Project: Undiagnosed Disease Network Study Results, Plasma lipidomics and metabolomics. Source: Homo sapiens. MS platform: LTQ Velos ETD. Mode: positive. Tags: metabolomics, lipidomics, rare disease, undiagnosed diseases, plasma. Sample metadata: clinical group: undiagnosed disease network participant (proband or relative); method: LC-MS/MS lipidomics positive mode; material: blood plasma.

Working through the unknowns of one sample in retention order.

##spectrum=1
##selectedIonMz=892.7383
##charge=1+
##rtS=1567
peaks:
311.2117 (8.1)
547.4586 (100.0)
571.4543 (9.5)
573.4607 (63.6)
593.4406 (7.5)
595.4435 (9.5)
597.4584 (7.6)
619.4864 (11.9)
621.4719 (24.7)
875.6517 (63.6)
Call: Tentative composition C57H98NO6+.

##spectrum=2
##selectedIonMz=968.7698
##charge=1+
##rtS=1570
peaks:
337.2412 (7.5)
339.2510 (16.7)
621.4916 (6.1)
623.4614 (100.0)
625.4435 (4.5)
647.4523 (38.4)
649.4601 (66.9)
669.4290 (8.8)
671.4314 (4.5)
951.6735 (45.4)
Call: Tentative composition C63H102NO6+.

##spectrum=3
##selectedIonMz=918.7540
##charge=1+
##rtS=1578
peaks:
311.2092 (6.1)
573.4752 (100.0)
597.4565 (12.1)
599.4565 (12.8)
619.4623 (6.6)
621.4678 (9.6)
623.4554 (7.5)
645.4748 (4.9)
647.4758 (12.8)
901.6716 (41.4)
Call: The ion is C59H100NO6+. Class: Glycerolipids. This scan alone may not settle the call.
Peak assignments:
- 573.4752: C36H63NO4+•
- 599.4565: C37H61NO5+•

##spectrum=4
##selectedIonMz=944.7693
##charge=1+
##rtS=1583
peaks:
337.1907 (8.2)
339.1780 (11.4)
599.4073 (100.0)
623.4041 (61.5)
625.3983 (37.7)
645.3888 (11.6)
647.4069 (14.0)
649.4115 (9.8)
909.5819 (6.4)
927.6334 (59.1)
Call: Tentative composition C61H102NO6+. Much of the strong signal is not assigned to this ion.

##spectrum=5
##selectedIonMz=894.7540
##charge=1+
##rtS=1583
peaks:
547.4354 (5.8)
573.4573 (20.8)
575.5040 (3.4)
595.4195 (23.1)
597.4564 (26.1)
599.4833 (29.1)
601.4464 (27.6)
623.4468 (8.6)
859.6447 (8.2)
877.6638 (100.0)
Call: Tentative composition C57H100NO6+. Much of the strong signal is not assigned to this ion.

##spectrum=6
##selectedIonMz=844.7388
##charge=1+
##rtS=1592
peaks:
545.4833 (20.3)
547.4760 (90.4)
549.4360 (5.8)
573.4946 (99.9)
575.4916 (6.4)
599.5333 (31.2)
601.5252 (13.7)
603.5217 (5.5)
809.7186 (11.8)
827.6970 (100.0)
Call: The ion is C53H98NO6+. This scan alone may not settle the call.

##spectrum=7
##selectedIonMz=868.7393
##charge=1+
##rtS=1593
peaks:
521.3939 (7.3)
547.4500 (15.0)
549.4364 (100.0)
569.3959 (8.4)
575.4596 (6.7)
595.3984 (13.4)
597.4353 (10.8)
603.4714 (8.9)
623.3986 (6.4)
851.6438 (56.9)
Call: Tentative composition C55H98NO6+.

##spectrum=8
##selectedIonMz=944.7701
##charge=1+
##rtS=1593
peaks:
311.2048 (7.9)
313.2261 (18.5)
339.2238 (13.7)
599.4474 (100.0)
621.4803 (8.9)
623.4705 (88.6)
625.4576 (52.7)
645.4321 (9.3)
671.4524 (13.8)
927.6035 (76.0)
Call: Tentative composition C61H102NO6+.

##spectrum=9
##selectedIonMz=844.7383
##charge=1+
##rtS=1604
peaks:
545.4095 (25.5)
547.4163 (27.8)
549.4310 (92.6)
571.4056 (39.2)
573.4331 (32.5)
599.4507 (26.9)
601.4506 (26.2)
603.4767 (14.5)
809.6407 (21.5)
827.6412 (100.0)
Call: Tentative composition C53H98NO6+. Much of the strong signal is not assigned to this ion.

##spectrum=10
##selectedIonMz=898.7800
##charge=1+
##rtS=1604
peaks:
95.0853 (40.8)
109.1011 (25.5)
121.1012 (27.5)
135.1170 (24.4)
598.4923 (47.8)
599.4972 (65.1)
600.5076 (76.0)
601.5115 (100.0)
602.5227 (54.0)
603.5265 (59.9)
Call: Tentative composition C57H102NO6+. What was isolated is the M+2 isotope of that ion.

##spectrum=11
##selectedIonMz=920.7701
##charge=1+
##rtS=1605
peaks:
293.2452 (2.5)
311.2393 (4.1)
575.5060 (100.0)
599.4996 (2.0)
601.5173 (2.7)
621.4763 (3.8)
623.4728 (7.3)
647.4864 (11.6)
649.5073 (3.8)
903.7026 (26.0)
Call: The ion is C59H102NO6+. This scan alone may not settle the call.
Peak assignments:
- 575.5060: C40H65NO+•

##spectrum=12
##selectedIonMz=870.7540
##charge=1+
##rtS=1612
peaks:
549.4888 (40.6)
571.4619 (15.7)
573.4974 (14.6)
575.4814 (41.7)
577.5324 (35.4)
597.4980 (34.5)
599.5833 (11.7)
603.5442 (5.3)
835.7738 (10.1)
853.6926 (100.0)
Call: The ion is C55H100NO6+.
Peak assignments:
- 549.4888: C35H65O4+
- 571.4619: C36H61NO4+•
- 577.5324: C41H69O+

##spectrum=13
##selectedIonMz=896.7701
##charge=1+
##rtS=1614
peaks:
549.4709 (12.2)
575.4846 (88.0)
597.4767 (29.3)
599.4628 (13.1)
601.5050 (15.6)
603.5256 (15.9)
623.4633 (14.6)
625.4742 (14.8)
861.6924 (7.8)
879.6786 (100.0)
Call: Tentative composition C57H102NO6+. Much of the strong signal is not assigned to this ion.

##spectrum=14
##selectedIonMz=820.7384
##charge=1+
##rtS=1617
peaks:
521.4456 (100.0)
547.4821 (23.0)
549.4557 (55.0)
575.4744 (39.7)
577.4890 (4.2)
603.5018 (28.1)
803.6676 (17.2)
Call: The ion is C51H98NO6+. This scan alone may not settle the call.

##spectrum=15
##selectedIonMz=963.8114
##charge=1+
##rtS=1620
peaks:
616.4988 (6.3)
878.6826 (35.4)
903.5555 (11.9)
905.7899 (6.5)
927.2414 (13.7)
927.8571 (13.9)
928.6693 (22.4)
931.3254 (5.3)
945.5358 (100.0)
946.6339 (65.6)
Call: Tentative composition C61H107N2O6+. This ion alone may not settle the call. Much of the strong signal is not assigned to this ion.

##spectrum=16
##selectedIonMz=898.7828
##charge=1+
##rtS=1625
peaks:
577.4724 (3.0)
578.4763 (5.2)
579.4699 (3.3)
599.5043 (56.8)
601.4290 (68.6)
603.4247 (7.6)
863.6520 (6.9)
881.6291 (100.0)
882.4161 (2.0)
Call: The ion is C57H104NO6+. This scan alone may not settle the call.

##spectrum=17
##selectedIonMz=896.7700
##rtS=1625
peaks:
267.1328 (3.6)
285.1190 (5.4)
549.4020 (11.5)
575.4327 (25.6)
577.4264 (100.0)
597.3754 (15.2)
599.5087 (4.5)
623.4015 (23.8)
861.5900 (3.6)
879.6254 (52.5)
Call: The ion is C57H102NO6+. Much of the strong signal is not assigned to this ion.

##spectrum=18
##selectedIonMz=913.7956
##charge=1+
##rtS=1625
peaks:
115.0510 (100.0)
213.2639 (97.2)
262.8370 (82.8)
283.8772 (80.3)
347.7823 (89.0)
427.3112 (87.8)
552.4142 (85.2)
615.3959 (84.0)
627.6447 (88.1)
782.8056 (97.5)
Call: The ion is C57H105N2O6+. This ion alone may not settle the call.

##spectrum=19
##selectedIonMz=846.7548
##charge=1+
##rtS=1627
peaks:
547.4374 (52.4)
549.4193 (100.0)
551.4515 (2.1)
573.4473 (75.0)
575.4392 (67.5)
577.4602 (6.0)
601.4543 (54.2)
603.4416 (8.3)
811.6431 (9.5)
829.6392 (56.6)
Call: Tentative composition C53H100NO6+. This scan alone may not settle the call. Much of the strong signal is not assigned to this ion.

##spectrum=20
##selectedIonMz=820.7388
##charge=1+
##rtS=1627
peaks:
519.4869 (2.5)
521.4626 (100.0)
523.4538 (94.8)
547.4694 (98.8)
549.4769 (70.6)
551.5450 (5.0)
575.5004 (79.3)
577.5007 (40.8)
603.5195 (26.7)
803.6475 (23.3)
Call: The ion is C51H98NO6+.

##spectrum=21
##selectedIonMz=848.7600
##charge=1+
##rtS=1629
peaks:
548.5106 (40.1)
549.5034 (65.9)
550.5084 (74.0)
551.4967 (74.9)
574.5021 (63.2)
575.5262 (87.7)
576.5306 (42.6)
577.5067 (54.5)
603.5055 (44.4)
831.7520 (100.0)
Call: Tentative composition C53H100NO6+. What was isolated is the M+2 isotope of that ion.

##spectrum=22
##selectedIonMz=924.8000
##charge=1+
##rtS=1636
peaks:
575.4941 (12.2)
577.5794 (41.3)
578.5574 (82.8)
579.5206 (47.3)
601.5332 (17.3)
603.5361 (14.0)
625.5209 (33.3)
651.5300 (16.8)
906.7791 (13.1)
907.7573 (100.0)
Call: The ion is C59H106NO6+.

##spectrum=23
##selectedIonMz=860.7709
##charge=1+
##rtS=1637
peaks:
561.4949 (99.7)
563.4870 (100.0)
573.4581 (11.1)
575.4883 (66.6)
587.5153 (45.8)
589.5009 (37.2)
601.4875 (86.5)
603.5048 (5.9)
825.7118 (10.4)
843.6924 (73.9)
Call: Tentative composition C54H102NO6+.

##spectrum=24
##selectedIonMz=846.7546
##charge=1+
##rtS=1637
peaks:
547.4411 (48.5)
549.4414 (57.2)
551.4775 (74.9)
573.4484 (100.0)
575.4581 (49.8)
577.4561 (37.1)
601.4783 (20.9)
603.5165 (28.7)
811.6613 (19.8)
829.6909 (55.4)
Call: Tentative composition C53H100NO6+. Much of the strong signal is not assigned to this ion.

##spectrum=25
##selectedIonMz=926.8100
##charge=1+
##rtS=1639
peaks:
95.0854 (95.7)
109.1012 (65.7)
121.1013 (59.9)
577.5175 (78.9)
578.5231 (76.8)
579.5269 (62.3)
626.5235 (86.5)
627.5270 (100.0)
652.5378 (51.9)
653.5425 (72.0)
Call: The ion is C59H106NO6+. What was isolated is the M+2 isotope of that ion.

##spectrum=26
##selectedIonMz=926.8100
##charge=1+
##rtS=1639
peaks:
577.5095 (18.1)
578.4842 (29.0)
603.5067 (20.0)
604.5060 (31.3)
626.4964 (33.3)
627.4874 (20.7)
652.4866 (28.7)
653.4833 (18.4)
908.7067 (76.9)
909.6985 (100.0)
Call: Tentative composition C59H106NO6+. What was isolated is the M+2 isotope of that ion.

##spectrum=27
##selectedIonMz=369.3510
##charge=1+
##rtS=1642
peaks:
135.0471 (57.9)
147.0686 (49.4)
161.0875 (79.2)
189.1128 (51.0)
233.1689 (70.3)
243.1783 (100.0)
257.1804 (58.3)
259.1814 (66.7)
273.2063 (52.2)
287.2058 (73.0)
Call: The ion is C27H45+. This scan alone may not settle the call. Much of the strong signal is not assigned to this ion.

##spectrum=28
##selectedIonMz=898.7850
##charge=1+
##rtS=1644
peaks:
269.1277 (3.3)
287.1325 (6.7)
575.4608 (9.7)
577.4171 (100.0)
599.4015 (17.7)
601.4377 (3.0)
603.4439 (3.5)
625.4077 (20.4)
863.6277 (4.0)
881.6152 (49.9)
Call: Tentative composition C57H104NO6+. Much of the strong signal is not assigned to this ion.

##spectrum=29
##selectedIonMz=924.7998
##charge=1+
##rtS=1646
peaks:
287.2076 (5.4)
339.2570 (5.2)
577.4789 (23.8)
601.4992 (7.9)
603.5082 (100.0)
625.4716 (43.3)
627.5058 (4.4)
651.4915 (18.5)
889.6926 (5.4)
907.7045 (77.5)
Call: The ion is C59H106NO6+. This scan alone may not settle the call. Much of the strong signal is not assigned to this ion.

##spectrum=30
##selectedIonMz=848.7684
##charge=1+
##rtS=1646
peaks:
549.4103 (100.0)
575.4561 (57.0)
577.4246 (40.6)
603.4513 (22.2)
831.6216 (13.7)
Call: The ion is C53H102NO6+. This scan alone may not settle the call. Much of the strong signal is not assigned to this ion.

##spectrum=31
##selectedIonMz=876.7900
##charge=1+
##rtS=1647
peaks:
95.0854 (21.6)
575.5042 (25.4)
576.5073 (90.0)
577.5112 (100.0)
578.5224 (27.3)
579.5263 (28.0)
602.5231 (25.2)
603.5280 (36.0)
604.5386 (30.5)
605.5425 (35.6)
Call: Tentative composition C55H104NO6+. What was isolated is the M+2 isotope of that ion.

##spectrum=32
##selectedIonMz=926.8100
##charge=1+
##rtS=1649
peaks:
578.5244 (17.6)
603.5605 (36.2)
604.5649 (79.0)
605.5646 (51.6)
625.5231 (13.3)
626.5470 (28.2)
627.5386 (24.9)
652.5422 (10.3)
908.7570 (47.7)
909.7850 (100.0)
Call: Tentative composition C59H106NO6+. What was isolated is the M+2 isotope of that ion.

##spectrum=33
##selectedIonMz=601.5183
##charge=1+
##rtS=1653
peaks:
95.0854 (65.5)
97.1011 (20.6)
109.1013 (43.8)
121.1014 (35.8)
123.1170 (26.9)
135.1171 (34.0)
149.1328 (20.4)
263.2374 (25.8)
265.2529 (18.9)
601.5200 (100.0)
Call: Tentative composition C39H69O4+.
Peak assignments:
- 95.0854: C7H11+
- 97.1011: C7H13+
- 109.1013: C8H13+
- 121.1014: C9H13+
- 123.1170: C9H15+
- 135.1171: C10H15+
- 149.1328: C11H17+
- 263.2374: C18H31O+
- 265.2529: C18H33O+
- 601.5200: C39H69O4+ precursor

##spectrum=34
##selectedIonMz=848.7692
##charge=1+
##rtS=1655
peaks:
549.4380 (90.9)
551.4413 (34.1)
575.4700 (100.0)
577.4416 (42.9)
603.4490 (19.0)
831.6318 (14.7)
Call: The ion is C53H102NO6+. This scan alone may not settle the call. Much of the strong signal is not assigned to this ion.
